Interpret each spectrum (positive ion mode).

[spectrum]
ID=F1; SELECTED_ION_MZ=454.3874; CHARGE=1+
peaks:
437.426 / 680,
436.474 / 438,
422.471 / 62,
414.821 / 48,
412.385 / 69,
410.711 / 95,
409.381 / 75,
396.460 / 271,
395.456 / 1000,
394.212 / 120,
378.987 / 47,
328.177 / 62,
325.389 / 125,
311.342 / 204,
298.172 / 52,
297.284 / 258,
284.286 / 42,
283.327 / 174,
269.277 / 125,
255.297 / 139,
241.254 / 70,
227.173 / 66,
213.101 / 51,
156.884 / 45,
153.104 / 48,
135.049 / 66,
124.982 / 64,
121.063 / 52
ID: Composition C27H52NO4+; not identified further. A better scan would help confirm this. Much of the strong signal is not assigned to this ion. Observed at 1703 s.

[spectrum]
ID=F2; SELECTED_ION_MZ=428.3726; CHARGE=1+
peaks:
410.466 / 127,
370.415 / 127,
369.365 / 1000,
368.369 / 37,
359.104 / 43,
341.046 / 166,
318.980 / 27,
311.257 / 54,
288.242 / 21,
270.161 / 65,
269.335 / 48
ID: Best ion formula, uncertain: C25H50NO4+. Much of the strong signal is not assigned to this ion. Observed at 1716 s.

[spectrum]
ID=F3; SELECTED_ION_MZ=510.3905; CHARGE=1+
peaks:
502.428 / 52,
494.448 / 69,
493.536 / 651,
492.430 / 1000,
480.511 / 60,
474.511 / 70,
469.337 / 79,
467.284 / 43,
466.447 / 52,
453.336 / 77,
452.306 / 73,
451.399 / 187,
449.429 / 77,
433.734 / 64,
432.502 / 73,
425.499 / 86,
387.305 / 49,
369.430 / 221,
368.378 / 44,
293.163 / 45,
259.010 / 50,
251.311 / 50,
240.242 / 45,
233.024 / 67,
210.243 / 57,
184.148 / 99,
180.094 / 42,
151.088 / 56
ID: Best ion formula, uncertain: C26H57NO6P+. Much of the strong signal is not assigned to this ion. Observed at 1722 s.

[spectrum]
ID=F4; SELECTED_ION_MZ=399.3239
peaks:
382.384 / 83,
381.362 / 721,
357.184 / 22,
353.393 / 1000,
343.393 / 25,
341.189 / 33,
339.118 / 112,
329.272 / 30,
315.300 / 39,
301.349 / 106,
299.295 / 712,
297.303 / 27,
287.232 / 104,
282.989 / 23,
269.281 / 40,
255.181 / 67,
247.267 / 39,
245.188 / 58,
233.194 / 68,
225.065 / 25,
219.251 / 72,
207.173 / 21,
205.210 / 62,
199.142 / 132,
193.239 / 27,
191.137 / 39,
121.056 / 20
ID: Best ion formula, uncertain: C27H43O2+. A better scan would help confirm this. Much of the strong signal is not assigned to this ion. Observed at 1748 s.

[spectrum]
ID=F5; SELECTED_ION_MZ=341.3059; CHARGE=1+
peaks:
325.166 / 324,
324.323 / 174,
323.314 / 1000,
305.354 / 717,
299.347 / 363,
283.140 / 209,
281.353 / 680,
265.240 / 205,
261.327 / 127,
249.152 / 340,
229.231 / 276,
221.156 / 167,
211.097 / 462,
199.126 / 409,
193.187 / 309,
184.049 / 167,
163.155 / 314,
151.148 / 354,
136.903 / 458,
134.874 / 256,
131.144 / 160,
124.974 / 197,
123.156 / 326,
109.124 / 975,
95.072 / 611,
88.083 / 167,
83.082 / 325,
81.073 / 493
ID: Composition C21H41O3+; not identified further. A better scan would help confirm this. Much of the strong signal is not assigned to this ion. Observed at 1783 s.

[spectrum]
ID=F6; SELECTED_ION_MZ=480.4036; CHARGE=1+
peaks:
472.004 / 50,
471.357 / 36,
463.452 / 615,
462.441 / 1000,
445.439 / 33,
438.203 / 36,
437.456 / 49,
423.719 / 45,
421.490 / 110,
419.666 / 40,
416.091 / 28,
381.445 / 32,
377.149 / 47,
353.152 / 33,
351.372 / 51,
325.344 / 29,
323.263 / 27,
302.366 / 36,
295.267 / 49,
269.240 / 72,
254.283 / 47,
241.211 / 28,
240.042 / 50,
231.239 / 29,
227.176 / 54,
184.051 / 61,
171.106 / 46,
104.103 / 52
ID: Best ion formula, uncertain: C29H54NO4+. A better scan would help confirm this. Much of the strong signal is not assigned to this ion. Observed at 1794 s.

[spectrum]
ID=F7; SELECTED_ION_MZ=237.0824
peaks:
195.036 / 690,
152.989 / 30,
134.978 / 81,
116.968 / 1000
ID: Reads as calcium adduct ion (CaC8H21O3S+). Observed at 1837 s.

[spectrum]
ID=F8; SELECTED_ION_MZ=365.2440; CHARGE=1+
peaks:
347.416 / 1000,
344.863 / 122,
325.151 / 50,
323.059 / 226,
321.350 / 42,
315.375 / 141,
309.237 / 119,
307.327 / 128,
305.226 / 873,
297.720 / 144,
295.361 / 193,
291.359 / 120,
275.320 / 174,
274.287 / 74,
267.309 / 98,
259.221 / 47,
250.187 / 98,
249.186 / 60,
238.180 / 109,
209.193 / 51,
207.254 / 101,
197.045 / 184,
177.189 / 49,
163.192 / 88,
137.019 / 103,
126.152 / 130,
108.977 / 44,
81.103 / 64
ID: Best ion formula, uncertain: C23H34NaO2+. This ion alone may not settle the call. Much of the strong signal is not assigned to this ion. Observed at 1839 s.

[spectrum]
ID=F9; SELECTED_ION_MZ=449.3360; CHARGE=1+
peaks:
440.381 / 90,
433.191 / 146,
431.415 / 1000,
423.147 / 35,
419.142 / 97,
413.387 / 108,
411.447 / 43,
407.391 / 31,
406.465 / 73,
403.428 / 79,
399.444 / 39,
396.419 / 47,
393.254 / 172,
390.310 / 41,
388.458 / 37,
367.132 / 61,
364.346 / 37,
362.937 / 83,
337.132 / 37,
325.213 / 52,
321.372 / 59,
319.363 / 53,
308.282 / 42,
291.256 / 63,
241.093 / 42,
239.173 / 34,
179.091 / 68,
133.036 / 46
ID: Best ion formula, uncertain: C29H46NaO2+. This ion alone may not settle the call. Much of the strong signal is not assigned to this ion. Observed at 1848 s.

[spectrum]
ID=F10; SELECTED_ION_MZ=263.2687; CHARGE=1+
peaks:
245.225 / 49,
222.978 / 37,
220.983 / 42,
182.010 / 32,
161.207 / 33,
151.176 / 38,
132.138 / 1000 [C7H18NO+],
130.934 / 34,
121.101 / 43 [C9H13+],
109.101 / 43 [C8H13+],
104.992 / 36,
101.066 / 30
ID: Best ion formula, uncertain: C14H35N2O2+. Observed at 1881 s.

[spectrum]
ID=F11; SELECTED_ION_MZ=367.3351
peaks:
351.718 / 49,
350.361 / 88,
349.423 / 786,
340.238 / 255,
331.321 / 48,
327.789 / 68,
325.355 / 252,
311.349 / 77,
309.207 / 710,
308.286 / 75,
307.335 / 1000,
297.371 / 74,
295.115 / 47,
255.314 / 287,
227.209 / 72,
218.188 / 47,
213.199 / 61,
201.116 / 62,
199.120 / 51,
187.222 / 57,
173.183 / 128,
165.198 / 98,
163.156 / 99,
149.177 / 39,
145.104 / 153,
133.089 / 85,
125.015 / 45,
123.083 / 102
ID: Best ion formula, uncertain: C27H43+. A better scan would help confirm this. Much of the strong signal is not assigned to this ion. Observed at 1893 s.

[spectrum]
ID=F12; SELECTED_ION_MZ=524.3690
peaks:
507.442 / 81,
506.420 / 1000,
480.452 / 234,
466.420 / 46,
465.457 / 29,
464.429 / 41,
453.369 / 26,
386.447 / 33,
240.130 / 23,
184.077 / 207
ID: Composition C26H55NO7P+; not identified further. Much of the strong signal is not assigned to this ion. Observed at 1920 s.

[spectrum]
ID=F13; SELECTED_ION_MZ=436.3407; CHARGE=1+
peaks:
375.658 / 62,
305.678 / 59,
280.352 / 63,
243.106 / 64,
224.751 / 58,
216.795 / 82,
207.816 / 59,
184.073 / 237 [C9H12O4+•],
167.034 / 147 [C8H7O4+],
156.828 / 59,
155.949 / 67,
149.023 / 1000 [C8H5O3+],
125.000 / 244,
99.130 / 54
ID: Best ion formula, uncertain: C26H46NO4+. Class: Benzene and substituted derivatives. Observed at 1924 s.
Ranked candidates for C26H42O4 [M+NH4]+: Dinonyl phthalate, CCCCCCCCCOC(=O)c1ccccc1C(=O)OCCCCCCCCC: 0.10; 2-octadecoxycarbonylbenzoic acid, CCCCCCCCCCCCCCCCCCOC(=O)c1ccccc1C(=O)O: 0.06; Octyl decyl phthalate, CCCCCCCCCCOC(=O)c1ccccc1C(=O)OCCCCCCCC: 0.04; bis(2-ethylheptyl) benzene-1,2-dicarboxylate, CCCCCC(CC)COC(=O)c1ccccc1C(=O)OCC(CC)CCCCC: 0.04; 2-(16-methylheptadecan-7-yloxycarbonyl)benzoic acid, CCCCCCC(CCCCCCCCC(C)C)OC(=O)c1ccccc1C(=O)O: 0.04; something else: 0.72

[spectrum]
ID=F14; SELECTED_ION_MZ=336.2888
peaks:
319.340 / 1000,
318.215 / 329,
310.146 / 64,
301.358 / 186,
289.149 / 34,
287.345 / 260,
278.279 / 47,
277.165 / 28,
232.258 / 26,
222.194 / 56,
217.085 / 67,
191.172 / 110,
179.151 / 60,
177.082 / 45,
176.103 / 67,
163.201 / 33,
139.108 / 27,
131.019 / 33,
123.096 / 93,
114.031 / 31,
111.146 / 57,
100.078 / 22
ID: Best ion formula, uncertain: C21H38NO2+. Much of the strong signal is not assigned to this ion. Observed at 1952 s.

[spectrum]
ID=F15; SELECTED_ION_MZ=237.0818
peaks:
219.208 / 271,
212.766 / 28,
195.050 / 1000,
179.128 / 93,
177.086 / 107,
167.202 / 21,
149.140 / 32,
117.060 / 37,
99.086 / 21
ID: Reads as calcium adduct ion (CaC8H21O3S+). A better scan would help confirm this. Observed at 1963 s.

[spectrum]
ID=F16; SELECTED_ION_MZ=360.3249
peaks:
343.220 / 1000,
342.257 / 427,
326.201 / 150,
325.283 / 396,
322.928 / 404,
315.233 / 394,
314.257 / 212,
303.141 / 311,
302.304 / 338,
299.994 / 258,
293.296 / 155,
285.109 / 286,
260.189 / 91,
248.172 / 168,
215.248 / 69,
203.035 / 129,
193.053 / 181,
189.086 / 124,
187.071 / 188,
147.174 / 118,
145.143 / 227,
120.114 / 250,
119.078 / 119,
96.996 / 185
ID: Composition C24H42NO+; not identified further. A better scan would help confirm this. Much of the strong signal is not assigned to this ion. Observed at 2008 s.

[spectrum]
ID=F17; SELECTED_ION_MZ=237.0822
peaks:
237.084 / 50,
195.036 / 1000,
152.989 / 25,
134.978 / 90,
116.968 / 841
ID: Reads as calcium adduct ion (CaC8H21O3S+). Observed at 2021 s.

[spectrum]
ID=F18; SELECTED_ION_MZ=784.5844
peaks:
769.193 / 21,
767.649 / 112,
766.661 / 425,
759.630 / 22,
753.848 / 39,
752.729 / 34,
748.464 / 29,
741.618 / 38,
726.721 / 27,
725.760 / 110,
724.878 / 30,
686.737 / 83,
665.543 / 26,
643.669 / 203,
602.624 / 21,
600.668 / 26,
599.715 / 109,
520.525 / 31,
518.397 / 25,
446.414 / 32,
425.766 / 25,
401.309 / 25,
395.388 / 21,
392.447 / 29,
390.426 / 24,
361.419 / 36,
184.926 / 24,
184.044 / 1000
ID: Best ion formula, uncertain: C44H83NO8P+. Observed at 2042 s.

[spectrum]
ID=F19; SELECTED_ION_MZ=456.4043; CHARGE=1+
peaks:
447.156 / 22,
439.397 / 45,
438.514 / 74,
398.441 / 174,
397.330 / 1000 [C24H45O4+],
295.274 / 113,
277.327 / 24
ID: Best ion formula, uncertain: C27H54NO4+. Class: Fatty Acyls. Observed at 2050 s.

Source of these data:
Organism or sample type: Papio anubis
Acquired on: LTQ Orbitrap Velos (Thermo Scientific)
Preparation in this study: Lipid extraction from fetal left ventricle tissue; nanoACQUITY UPLC HSS T3 reverse-phase column, positive ESI, LTQ Orbitrap Velos, m/z 200-2000.
Sample metadata: material: fetal cardiac tissue
Data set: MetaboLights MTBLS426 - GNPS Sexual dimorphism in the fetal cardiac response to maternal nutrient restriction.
Tags: Papio anubis
